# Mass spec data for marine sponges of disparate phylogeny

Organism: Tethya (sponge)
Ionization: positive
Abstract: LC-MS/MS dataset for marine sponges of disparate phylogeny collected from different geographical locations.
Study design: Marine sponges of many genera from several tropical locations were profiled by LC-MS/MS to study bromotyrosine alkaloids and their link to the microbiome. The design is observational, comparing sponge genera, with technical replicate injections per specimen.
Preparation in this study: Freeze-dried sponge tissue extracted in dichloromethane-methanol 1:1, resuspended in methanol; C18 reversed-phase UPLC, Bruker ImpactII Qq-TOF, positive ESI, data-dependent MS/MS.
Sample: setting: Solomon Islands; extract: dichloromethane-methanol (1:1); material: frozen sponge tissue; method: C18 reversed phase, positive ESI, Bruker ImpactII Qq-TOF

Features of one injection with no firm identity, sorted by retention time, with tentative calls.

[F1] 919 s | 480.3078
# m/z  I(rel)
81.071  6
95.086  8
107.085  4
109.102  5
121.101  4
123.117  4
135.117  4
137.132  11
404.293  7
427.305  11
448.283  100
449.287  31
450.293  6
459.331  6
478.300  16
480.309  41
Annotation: C28H43NNaO4+; most likely C28H43NO4 as [M+Na]+. No structure assigned. This ion alone may not settle the call.
Annotated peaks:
  480.309 = C28H43NNaO4+ precursor
  448.283 = C27H39NNaO3+ (CH4O lost)
  109.102 = C8H13+
  107.085 = C8H11+
  95.086 = C7H11+

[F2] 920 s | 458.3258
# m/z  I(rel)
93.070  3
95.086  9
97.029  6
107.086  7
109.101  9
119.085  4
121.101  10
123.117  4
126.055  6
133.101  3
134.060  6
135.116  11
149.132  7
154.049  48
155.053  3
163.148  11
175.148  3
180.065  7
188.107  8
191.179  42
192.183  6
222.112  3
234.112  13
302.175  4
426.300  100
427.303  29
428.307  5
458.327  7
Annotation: C28H44NO4+; most likely C28H43NO4 as [M+H]+. No structure assigned.
Annotated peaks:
  458.327 = C28H44NO4+ precursor
  426.300 = C27H40NO3+ (CH4O lost)
  302.175 = C18H24NO3+
  234.112 = C13H16NO3+
  191.179 = C14H23+
  188.107 = C12H14NO+
  180.065 = C9H10NO3+
  163.148 = C12H19+
  154.049 = C7H8NO3+
  149.132 = C11H17+
  134.060 = C8H8NO+
  126.055 = C6H8NO2+
  109.101 = C8H13+
  107.086 = C8H11+
  97.029 = C5H5O2+
  95.086 = C7H11+

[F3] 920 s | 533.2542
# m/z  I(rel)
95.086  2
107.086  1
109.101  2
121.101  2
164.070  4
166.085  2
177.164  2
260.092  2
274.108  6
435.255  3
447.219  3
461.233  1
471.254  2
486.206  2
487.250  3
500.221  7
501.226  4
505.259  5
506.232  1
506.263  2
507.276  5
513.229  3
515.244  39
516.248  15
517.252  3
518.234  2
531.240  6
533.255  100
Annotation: Ion formula probably C33H33N4O3+. This scan alone may not settle the call.
Annotated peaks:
  533.255 = C33H33N4O3+ precursor
  515.244 = C33H31N4O2+ (H2O lost)
  505.259 = C32H33N4O2+ (CO lost)
  501.226 = C32H29N4O2+ (CH4O lost)
  487.250 = C32H31N4O+ (CH2O2 lost)
  471.254 = C32H31N4+ (CH2O3 lost)
  447.219 = C29H27N4O+ (C4H6O2 lost)
  435.255 = C29H31N4+ (C4H2O3 lost)
  177.164 = C13H21+
  166.085 = C9H12NO2+
  164.070 = C9H10NO2+
  95.086 = C7H11+

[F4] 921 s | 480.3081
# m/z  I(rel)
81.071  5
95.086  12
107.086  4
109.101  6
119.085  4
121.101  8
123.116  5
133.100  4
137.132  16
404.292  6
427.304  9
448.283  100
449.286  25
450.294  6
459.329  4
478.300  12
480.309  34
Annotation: C28H43NNaO4+; most likely C28H43NO4 as [M+Na]+. No structure assigned. This ion alone may not settle the call.
Annotated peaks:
  480.309 = C28H43NNaO4+ precursor
  450.294 = C27H41NNaO3+ (CH2O lost)
  448.283 = C27H39NNaO3+ (CH4O lost)
  109.101 = C8H13+
  107.086 = C8H11+
  95.086 = C7H11+
  81.071 = C6H9+

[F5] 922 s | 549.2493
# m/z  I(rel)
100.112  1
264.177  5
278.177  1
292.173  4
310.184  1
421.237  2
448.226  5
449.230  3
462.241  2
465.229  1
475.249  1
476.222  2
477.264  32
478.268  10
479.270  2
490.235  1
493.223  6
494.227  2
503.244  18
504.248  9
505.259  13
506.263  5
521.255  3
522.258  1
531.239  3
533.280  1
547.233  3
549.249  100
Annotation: C33H33N4O4+; most likely C33H32N4O4 as [M+H]+. No structure assigned.
Annotated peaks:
  549.249 = C33H33N4O4+ precursor
  531.239 = C33H31N4O3+ (H2O lost)
  521.255 = C32H33N4O3+ (CO lost)
  505.259 = C32H33N4O2+ (CO2 lost)
  503.244 = C32H31N4O2+ (CH2O2 lost)
  493.223 = C30H29N4O3+ (C3H4O lost)
  477.264 = C31H33N4O+ (C2O3 lost)
  476.222 = C32H30NO3+ (CH3N3O lost)
  100.112 = C6H14N+
Structure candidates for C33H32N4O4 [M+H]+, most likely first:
  C=Cc1c(C)c2cc3nc4c5c6nc(cc7[nH]c(cc1[nH]2)c(C)c7CC)C(C)=C6C(=O)OC5(O)C(=O)CCC4C3C 0.35
  C=CC1=C(C)c2cc3[nH]c(c4c5[nH]c(cc6nc(cc1n2)C(C)=C6CC)c(C)c5C(=O)OC4=O)C(CCC=O)C3C (in silico) 0.04
  something else 0.61

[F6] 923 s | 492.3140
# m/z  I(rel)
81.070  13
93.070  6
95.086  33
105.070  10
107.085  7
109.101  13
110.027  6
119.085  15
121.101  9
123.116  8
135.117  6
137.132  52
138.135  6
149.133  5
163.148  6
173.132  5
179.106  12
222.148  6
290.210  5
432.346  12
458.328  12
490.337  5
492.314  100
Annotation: Ion formula probably C28H46NO4S+.
Annotated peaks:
  492.314 = C28H46NO4S+ precursor
  458.328 = C28H44NO4+ (H2S lost)
  432.346 = C27H46NO3+ (COS lost)
  290.210 = C18H28NO2+
  222.148 = C13H20NO2+
  179.106 = C11H15O2+
  173.132 = C13H17+
  163.148 = C12H19+
  149.133 = C11H17+
  119.085 = C9H11+
  110.027 = C2H8NO2S+
  109.101 = C8H13+
  107.085 = C8H11+
  105.070 = C8H9+
  95.086 = C7H11+
  93.070 = C7H9+
  81.070 = C6H9+

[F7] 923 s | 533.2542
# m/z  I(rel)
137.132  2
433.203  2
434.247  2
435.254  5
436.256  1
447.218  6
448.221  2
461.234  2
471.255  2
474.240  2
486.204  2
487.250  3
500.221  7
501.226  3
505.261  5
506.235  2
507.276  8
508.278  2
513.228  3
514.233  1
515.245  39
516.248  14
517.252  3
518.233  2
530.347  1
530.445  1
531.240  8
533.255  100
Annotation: Formula candidates: C32H37O7+ (82% of fragment height); C20H41N2O14+ (77% of fragment height). Under C32H37O7+: peaks explained: 515.245 C32H35O6+, 505.261 C31H37O6+, 487.250 C31H35O5+, 471.255 C31H35O4+, 461.234 C29H33O5+, 447.218 C28H31O5+, 435.254 C28H35O4+, 433.203 C27H29O5+. Precursor loses H2O to 515.245, CO to 505.261.

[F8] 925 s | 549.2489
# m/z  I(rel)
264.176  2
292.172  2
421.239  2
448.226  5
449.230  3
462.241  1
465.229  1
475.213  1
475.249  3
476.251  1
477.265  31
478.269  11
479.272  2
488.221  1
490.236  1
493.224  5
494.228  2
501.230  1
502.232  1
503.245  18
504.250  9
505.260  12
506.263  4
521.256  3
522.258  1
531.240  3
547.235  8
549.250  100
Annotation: C33H33N4O4+; most likely C33H32N4O4 as [M+H]+. No structure assigned.
Annotated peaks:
  549.250 = C33H33N4O4+ precursor
  531.240 = C33H31N4O3+ (H2O lost)
  521.256 = C32H33N4O3+ (CO lost)
  505.260 = C32H33N4O2+ (CO2 lost)
  503.245 = C32H31N4O2+ (CH2O2 lost)
  501.230 = C32H29N4O2+ (CH4O2 lost)
  493.224 = C30H29N4O3+ (C3H4O lost)
  477.265 = C31H33N4O+ (C2O3 lost)
  475.249 = C31H31N4O+ (C2H2O3 lost)
  264.176 = C19H22N+
Structure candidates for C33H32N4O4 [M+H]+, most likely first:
  C=Cc1c(C)c2cc3nc4c5c6nc(cc7[nH]c(cc1[nH]2)c(C)c7CC)C(C)=C6C(=O)OC5(O)C(=O)CCC4C3C 0.10
  C=CC1=C(C)c2cc3[nH]c(c4c5[nH]c(cc6nc(cc1n2)C(C)=C6CC)c(C)c5C(=O)OC4=O)C(CCC=O)C3C (in silico) 0.09
  something else 0.81

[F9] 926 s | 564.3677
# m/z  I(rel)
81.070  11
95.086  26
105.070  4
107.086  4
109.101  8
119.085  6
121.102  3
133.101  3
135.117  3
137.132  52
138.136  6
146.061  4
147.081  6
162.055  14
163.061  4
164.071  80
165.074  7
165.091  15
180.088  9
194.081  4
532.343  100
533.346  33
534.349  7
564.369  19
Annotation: Formula candidates: C35H50NO5+ (90% of fragment height). Precursor loses CH4O to 532.343. Fragments with one fitting formula: 119.085 C9H11+, 109.101 C8H13+, 95.086 C7H11+, 81.070 C6H9+.

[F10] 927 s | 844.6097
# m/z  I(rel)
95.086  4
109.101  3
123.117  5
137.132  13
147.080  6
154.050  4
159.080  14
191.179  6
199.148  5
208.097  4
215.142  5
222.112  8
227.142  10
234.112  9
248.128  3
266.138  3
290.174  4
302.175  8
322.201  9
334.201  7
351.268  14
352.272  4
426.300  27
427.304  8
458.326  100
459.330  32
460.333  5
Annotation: Unknown.

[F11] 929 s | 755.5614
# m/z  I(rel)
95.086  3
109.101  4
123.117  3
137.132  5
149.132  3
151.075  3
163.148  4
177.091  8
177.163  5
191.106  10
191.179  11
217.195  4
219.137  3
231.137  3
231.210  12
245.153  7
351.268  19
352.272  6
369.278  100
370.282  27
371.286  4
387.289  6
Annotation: Ion formula probably C50H75O5+. This ion alone may not settle the call.
Annotated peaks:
  387.289 = C25H39O3+
  369.278 = C25H37O2+
  351.268 = C25H35O+
  245.153 = C16H21O2+
  231.210 = C17H27+
  217.195 = C16H25+
  191.179 = C14H23+
  191.106 = C12H15O2+
  177.163 = C13H21+
  177.091 = C11H13O2+

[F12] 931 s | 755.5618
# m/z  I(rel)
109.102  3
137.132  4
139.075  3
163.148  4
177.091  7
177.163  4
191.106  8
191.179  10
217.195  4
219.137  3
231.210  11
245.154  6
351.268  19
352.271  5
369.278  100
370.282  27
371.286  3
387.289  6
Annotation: Ion formula probably C50H75O5+. This ion alone may not settle the call.
Annotated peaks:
  387.289 = C25H39O3+
  369.278 = C25H37O2+
  351.268 = C25H35O+
  245.154 = C16H21O2+
  231.210 = C17H27+
  217.195 = C16H25+
  191.179 = C14H23+
  191.106 = C12H15O2+
  177.163 = C13H21+
  177.091 = C11H13O2+

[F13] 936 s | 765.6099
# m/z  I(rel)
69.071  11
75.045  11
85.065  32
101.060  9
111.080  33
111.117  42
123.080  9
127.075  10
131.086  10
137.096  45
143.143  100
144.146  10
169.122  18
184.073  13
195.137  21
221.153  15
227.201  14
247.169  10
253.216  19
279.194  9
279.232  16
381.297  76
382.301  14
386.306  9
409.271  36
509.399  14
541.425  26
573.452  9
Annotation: Fragments with one fitting formula: 131.086 C10H11+, 111.117 C8H15+, 75.045 C3H7O2+, 69.071 C5H9+.

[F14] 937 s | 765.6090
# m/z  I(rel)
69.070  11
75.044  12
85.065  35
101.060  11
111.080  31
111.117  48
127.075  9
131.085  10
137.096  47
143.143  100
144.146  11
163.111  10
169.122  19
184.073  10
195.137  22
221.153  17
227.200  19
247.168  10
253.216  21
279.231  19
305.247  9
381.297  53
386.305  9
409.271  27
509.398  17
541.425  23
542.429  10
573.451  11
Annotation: Fragments with one fitting formula: 131.085 C10H11+, 111.117 C8H15+, 75.044 C3H7O2+, 69.070 C5H9+.

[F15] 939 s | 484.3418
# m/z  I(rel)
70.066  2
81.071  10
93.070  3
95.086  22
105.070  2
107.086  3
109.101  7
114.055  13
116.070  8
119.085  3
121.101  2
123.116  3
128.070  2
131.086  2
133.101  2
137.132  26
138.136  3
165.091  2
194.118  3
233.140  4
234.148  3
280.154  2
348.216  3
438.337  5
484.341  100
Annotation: C30H46NO4+; most likely C30H45NO4 as [M+H]+. No structure assigned.
Annotated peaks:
  484.341 = C30H46NO4+ precursor
  438.337 = C29H44NO2+ (CH2O2 lost)
  348.216 = C20H30NO4+
  280.154 = C15H22NO4+
  234.148 = C14H20NO2+
  194.118 = C11H16NO2+
  165.091 = C10H13O2+
  131.086 = C10H11+
  128.070 = C6H10NO2+
  119.085 = C9H11+
  116.070 = C5H10NO2+
  114.055 = C5H8NO2+
  109.101 = C8H13+
  107.086 = C8H11+
  105.070 = C8H9+
  95.086 = C7H11+
  93.070 = C7H9+
  81.071 = C6H9+
  70.066 = C4H8N+

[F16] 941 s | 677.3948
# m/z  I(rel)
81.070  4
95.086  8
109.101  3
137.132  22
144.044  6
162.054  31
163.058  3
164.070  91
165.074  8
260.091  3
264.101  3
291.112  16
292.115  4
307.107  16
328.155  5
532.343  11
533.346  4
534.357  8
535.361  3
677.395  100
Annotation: Fragments with one fitting formula: 95.086 C7H11+.

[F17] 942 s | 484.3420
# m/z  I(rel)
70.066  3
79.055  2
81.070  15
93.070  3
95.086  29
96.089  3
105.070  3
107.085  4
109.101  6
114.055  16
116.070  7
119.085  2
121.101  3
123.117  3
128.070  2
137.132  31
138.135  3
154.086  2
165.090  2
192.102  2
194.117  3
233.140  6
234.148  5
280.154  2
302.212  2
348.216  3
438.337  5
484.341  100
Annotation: C30H46NO4+; most likely C30H45NO4 as [M+H]+. No structure assigned.
Annotated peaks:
  484.341 = C30H46NO4+ precursor
  438.337 = C29H44NO2+ (CH2O2 lost)
  348.216 = C20H30NO4+
  302.212 = C19H28NO2+
  280.154 = C15H22NO4+
  234.148 = C14H20NO2+
  194.117 = C11H16NO2+
  192.102 = C11H14NO2+
  165.090 = C10H13O2+
  154.086 = C8H12NO2+
  128.070 = C6H10NO2+
  119.085 = C9H11+
  116.070 = C5H10NO2+
  114.055 = C5H8NO2+
  109.101 = C8H13+
  107.085 = C8H11+
  105.070 = C8H9+
  95.086 = C7H11+
  93.070 = C7H9+
  81.070 = C6H9+
  79.055 = C6H7+
  70.066 = C4H8N+

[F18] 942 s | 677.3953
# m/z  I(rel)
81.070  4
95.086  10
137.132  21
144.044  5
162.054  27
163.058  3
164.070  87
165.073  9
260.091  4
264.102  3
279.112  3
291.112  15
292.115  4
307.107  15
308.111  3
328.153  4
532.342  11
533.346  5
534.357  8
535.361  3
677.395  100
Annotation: Fragments with one fitting formula: 95.086 C7H11+.

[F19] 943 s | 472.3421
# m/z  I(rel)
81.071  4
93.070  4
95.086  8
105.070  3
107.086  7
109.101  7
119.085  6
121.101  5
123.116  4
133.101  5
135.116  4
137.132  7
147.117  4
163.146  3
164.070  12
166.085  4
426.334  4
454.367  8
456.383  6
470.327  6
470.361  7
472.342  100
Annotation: Ion formula probably C29H46NO4+.
Annotated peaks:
  472.342 = C29H46NO4+ precursor
  426.334 = C28H44NO2+ (CH2O2 lost)
  166.085 = C9H12NO2+
  164.070 = C9H10NO2+
  147.117 = C11H15+
  119.085 = C9H11+
  109.101 = C8H13+
  107.086 = C8H11+
  105.070 = C8H9+
  95.086 = C7H11+
  93.070 = C7H9+
  81.071 = C6H9+
